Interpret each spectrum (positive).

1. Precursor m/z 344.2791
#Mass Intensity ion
81.0711 17
83.0860 13 C6H11+
85.1012 20 C6H13+
91.0564 13
93.0694 18 C7H9+
95.0843 43 C7H11+
97.0648 17 C6H9O+
97.1005 15 C7H13+
99.0796 32 C6H11O+
113.0949 86 C7H13O+
121.1003 69 C9H13+
123.1186 16
125.0988 16
133.1045 18
139.1104 52
147.1174 23 C11H15+ (loss of C8H23NO4)
149.0955 44 C10H13O+ (loss of C9H25NO3)
149.1302 13
157.1205 27
165.1268 31 C11H17O+ (loss of C8H21NO3)
167.1065 38 C10H15O2+ (loss of C9H23NO2)
169.1213 18 C10H17O2+ (loss of C9H21NO2)
171.1371 13 C10H19O2+ (loss of C9H19NO2)
175.1093 16
181.1216 17 C11H17O2+ (loss of C8H21NO2)
183.1346 19
193.1182 18
197.1640 13
217.1414 20
225.1490 20
241.1955 15 C18H25+ (loss of CH13NO4)
277.2136 100
278.2154 14
291.2281 41
295.2251 85 C18H31O3+ (loss of CH7NO)
309.2405 46 C19H33O3+ (loss of H2O + NH3)
Ion C19H38NO4+, likely [M+NH4]+ of C19H34O4; structure open. Class: Fatty Acyls. (p = 0.93). Retention time: 385 s.

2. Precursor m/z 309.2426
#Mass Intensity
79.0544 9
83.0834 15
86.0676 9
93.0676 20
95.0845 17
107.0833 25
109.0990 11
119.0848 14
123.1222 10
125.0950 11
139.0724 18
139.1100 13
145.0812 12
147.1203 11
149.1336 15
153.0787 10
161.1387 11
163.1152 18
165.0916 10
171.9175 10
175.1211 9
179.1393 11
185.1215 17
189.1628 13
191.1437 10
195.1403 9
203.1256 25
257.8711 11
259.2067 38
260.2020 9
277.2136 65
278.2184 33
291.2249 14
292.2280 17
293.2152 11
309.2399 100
Best ion formula, uncertain: C19H33O3+. Much of the strong signal is not assigned to this ion. Retention time: 385 s.

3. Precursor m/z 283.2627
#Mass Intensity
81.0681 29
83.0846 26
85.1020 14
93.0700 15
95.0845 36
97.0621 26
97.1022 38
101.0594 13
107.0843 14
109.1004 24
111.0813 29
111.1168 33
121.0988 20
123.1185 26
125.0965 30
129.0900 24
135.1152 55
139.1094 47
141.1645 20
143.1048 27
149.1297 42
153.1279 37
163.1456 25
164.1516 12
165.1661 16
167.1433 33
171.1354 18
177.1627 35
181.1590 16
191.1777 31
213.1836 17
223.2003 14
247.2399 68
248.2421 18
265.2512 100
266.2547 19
Composition C18H35O2+; not identified further. This scan alone may not settle the call. Retention time: 386 s.

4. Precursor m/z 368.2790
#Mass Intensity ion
85.1036 2
93.0710 2
99.0798 1 C6H11O+
100.1109 1 C6H14N+
107.0852 4 C8H11+
108.0855 2
113.0953 3 C7H13O+
119.0852 2 C9H11+
121.1001 2 C9H13+
126.1266 3 C8H16N+
130.1223 2 C7H16NO+
133.1008 3 C10H13+
138.1260 2
139.1113 2 C9H15O+
153.1241 1
154.1257 2
156.1358 2
166.1226 2 C10H16NO+
175.1569 1
189.1575 1
192.1374 2 C12H18NO+ (loss of C9H20O3)
193.1210 2 C12H17O2+ (loss of C9H21NO2)
208.1293 3
212.1642 2 C12H22NO2+ (loss of C9H16O2)
226.1816 1
227.1295 3
276.2312 3 C18H30NO+ (loss of C3H8O3)
277.2159 4 C18H29O2+ (loss of C3H9NO2)
291.2310 1 C19H31O2+ (loss of C2H7NO2)
294.2404 1 C18H32NO2+ (loss of C3H6O2)
295.2559 1
306.2386 2
308.2583 17 C19H34NO2+ (loss of C2H4O2)
309.2554 3
350.2856 2
368.2782 100 precursor
Best ion formula, uncertain: C21H38NO4+. (p = 0.81). Retention time: 386 s.

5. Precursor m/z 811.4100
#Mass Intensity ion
89.0582 4
123.1145 5
131.0854 4 C10H11+
139.1099 3
143.0880 4
169.0999 4 C13H13+
177.1103 3
228.1800 4
239.1923 5
369.2810 3
430.3007 4
451.2857 8 C29H39O4+
509.3240 5 C32H45O5+
511.3043 15 C31H43O6+
512.3096 4
569.3395 4
571.3186 9
572.3356 13
572.3953 4
631.3442 9 C35H51O10+ (loss of C6H12O6)
632.3444 11
691.3708 18 C37H55O12+ (loss of C4H8O4)
749.4072 8 C40H61O13+ (loss of CH2O3)
750.4111 5
751.3848 32 C39H59O14+ (loss of C2H4O2)
752.3931 11 C39H60O14+•
807.3990 3
807.4471 5
807.5385 4
807.9792 7
808.4479 6
808.4878 8
808.5494 4
809.0193 4
809.4271 36
811.4119 100 precursor
Best ion formula, uncertain: C41H63O16+. This scan alone may not settle the call. (p = 0.78). Retention time: 388 s.
Ranked candidates for C41H62O16 [M+H]+: CCOCC1C2(C)CCC3C(C)(C(OC(C)=O)C(OC(C)=O)C4(C)C3(O)CC(C)C3OC34C(=O)OC)C2C(OC(C)=O)C(OC(C)=O)C1(COC)C(C)OC(C)=O: 8%; CCOCC1(C(C)OC(C)=O)C(OC(C)=O)C(OC(C)=O)C2C(C)(CCC3C2(C)C(OC(C)=O)C(OC(C)=O)C2(C)C3(O)CC(C)C3OC32C(=O)OC)C1COC: 7%; other: 85%

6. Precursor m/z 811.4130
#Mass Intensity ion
89.0603 2 C4H9O2+
121.0973 2
133.0908 3
145.0817 2
159.1125 4
171.1109 2
197.1368 4
267.2114 2 C20H27+
309.2590 5 C23H33+
310.2586 2
451.2827 8 C27H40NaO4+
452.2714 2
511.3044 4 C29H44NaO6+
569.3389 2
571.3220 6 C31H48NaO8+
572.3342 3 C31H49NaO8+•
631.3542 6 C28H55O15+ (loss of C11H9NaO)
632.3693 2
633.3876 2
689.3908 2
691.3646 9
692.3528 3
692.4002 4 C34H60O14+•
749.3981 4 C36H61O16+ (loss of C3H3Na)
751.3834 16 C37H60NaO14+ (loss of C2H4O2)
752.4012 4
807.2479 2
807.4080 3
807.4683 5
808.0258 3
808.4120 3
808.4577 3
808.4952 4
809.4271 19
809.5320 6
811.4116 100 precursor
Best ion formula, uncertain: C39H64NaO16+. This scan alone may not settle the call. (p = 0.78). Retention time: 389 s.

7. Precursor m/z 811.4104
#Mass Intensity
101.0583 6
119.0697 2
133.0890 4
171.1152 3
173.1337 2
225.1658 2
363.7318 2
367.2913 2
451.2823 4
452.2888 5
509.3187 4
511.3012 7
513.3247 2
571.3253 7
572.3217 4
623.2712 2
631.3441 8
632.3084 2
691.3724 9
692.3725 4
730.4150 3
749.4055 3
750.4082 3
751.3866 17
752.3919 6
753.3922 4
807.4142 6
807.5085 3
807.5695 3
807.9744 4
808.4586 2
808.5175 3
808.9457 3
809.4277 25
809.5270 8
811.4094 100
Best ion formula, uncertain: C39H64NaO16+. Retention time: 390 s.

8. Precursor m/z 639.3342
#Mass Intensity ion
107.0808 2
131.0686 2
133.0852 3 C6H13O3+
145.1008 3 C11H13+
152.1513 2
159.1157 2 C12H15+
163.1473 2 C12H19+
173.1317 5 C13H17+
187.1470 2 C14H19+
201.1636 4 C15H21+
202.1653 3
227.1975 2
257.2397 2
294.8477 2
339.2191 3
340.2260 2
343.2067 3
343.2566 2
381.7381 3
397.2650 5
399.2480 7 C23H36NaO4+
400.2542 5
457.2935 2
459.2696 7 C25H40NaO6+ (loss of C6H12O6)
460.2646 2
517.3174 3
519.2936 19
520.2903 3
576.8372 2
577.3166 4
578.3495 3
579.3149 26
580.3177 13
636.4034 2
637.3530 16
639.3367 100 precursor
Best ion formula, uncertain: C31H52NaO12+. (p = 0.55). Retention time: 390 s.

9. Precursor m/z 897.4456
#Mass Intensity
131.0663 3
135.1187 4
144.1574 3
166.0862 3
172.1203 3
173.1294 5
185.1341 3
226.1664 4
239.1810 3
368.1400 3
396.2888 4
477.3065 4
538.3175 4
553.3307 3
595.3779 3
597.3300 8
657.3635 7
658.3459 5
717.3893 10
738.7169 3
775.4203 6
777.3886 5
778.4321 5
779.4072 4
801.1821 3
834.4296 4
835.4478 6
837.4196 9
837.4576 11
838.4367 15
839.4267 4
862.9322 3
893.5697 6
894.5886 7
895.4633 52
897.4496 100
Best ion formula, uncertain: C43H70NaO18+. This scan alone may not settle the call. Retention time: 390 s.

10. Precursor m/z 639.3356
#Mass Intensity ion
89.0593 4 C4H9O2+
95.0846 2 C7H11+
117.0745 2
121.0644 4 C8H9O+
121.0983 3
133.0835 2
145.1035 2
147.1164 2 C11H15+
173.1305 4
175.1477 4 C13H19+
188.1568 2
199.1249 4
201.1630 4 C15H21+
224.8569 2
227.1271 2 C12H19O4+
227.2029 3
243.1239 2
257.2274 4 C19H29+
258.2278 2
339.2298 3
355.2322 3 C16H35O8+
378.2817 3
397.2859 2
399.2540 11
459.2736 10 C25H40NaO6+ (loss of C6H12O6)
460.2774 2
513.2711 2 C26H41O10+ (loss of C5H11NaO2)
517.3140 3
519.2914 10
520.2810 3
577.3265 2
577.3517 2
579.3129 25 C29H48NaO10+ (loss of C2H4O2)
580.3126 7
637.3530 23
639.3376 100 precursor
Best ion formula, uncertain: C31H52NaO12+. This scan alone may not settle the call. (p = 0.79). Retention time: 391 s.

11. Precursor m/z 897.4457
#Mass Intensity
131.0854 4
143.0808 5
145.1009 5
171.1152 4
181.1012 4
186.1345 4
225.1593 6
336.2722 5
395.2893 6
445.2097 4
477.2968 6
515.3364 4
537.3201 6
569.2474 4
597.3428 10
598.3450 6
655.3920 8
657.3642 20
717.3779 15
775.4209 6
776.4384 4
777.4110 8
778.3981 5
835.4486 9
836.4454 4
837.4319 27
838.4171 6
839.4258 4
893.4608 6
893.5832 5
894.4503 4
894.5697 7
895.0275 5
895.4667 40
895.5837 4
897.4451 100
Best ion formula, uncertain: C43H70NaO18+. This scan alone may not settle the call. Retention time: 391 s.

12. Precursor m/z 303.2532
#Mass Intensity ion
85.0930 9
97.0978 12
99.1160 12 C7H15+
109.1019 9 C8H13+ (loss of C9H22O4)
110.1072 8
111.1147 10
123.1147 11
137.1301 10
162.0988 8
193.1894 24
211.2048 100 C14H27O+ (loss of C3H8O3)
212.2076 19
230.2134 8
241.1596 9
254.1635 9
271.9265 8
284.7293 5
285.2169 13
285.2429 79 C17H33O3+ (loss of H2O)
286.2483 20
301.1570 11
Best ion formula, uncertain: C17H35O4+. This spectrum alone may not be enough to confirm it. (p = 0.58). Retention time: 391 s.

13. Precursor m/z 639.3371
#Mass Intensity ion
89.0596 5 C4H9O2+
119.0838 4
131.0880 2
133.0839 5
135.1124 2
157.1067 2
173.1391 3
175.1439 3
187.1493 4
191.1809 2
199.0927 4 C8H16NaO4+
227.1952 3
247.2032 2 C15H28NaO+
257.2256 6 C19H29+
291.2375 2
311.2016 6 C21H27O2+
399.2442 6
401.3273 3 C23H45O5+
457.2868 3
459.2712 12 C25H40NaO6+ (loss of C6H12O6)
479.3092 3
519.2946 18
520.2971 5
521.3439 3
543.3284 3 C30H48NaO7+ (loss of CH4O5)
577.3391 3
579.3152 37
580.3185 14
581.3215 4
584.3781 2
589.3066 2
608.9023 3
636.3374 3
636.8679 3
637.3519 14
639.3376 100 precursor
Best ion formula, uncertain: C31H52NaO12+. This scan alone may not settle the call. (p = 0.77). Retention time: 392 s.

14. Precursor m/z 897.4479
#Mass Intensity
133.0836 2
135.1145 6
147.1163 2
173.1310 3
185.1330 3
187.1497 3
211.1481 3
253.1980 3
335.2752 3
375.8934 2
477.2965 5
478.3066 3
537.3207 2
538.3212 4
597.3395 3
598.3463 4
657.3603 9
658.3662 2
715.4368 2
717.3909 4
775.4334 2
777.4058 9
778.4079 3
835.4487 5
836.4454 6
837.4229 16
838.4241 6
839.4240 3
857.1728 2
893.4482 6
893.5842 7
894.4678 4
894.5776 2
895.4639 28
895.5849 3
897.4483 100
Best ion formula, uncertain: C43H70NaO18+. This scan alone may not settle the call. Retention time: 392 s.

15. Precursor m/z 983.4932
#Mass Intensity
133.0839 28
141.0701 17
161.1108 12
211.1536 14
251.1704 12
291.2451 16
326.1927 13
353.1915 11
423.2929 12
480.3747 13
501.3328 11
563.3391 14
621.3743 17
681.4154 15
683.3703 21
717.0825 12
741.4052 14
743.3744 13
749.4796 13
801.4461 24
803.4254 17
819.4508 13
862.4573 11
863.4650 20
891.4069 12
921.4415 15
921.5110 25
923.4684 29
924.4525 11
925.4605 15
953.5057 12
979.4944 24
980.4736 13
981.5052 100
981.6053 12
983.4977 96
Losses from the precursor: C2H4O2 to 923.4684, C6H12O6 to 803.4254. Fragments with one fitting formula: 141.0701 C11H9+. No confident formula. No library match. Retention time: 392 s.

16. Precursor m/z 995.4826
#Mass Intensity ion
145.1026 10
171.1147 7
183.0652 5 C9H11O4+
225.1610 5
226.0440 6
229.1986 11
292.1821 5 C21H24O+•
294.2370 5
331.1953 5
431.3557 5
582.6747 8
635.3607 9
636.3673 8
642.4438 5
695.3652 8
696.3684 9
726.3635 5
755.4094 9
756.4119 8
757.3907 8
815.3977 5
815.4349 11
868.9703 5
875.4352 9
876.4407 10 C44H69NaO16+•
877.4827 8 C43H73O18+ (loss of C5H3NaO2)
891.8942 6
896.5433 5
935.4789 17
936.5176 6
937.4703 6 C46H74NaO18+ (loss of C2H2O2)
959.5074 5
960.0221 5
962.4793 5
991.5344 5
995.4835 100 precursor
Best ion formula, uncertain: C48H76NaO20+. This scan alone may not settle the call. (p = 0.74). Retention time: 393 s.

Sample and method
Organism or sample type: Homo sapiens
Instrument: maXis
Study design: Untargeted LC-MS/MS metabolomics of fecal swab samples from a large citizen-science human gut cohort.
Clinical group: unhealthy (not otherwise specified)
Extract: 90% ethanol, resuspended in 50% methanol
Material: feces
Study: AmericanGut3K dataset
